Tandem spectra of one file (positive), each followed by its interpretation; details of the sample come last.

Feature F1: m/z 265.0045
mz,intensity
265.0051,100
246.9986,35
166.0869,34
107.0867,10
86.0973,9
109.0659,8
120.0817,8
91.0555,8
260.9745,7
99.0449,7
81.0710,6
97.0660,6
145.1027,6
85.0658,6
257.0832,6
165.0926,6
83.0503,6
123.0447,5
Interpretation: No formula scored well. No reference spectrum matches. Retention time: 57 s.

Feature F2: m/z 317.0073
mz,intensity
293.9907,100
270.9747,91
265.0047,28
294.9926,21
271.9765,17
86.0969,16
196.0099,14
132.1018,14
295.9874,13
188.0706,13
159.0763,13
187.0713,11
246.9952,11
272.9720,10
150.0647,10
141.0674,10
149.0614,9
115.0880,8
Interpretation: Low-mass fragments fit 86.0969 C5H12N+. No formula scored well. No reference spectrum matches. Retention time: 56 s.

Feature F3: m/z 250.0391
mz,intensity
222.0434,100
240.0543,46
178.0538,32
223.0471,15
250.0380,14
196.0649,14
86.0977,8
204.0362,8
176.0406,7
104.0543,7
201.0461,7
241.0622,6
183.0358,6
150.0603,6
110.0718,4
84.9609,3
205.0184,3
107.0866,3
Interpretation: Likely calcium adduct ion: CaC10H12NO4+. Retention time: 37 s.

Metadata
Organism: Homo sapiens
Mass spectrometer: Q Exactive
Preparation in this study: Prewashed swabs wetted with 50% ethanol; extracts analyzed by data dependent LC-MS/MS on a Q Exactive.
Extract: 50% ethanol swab
Material: skin and surface swab
Study: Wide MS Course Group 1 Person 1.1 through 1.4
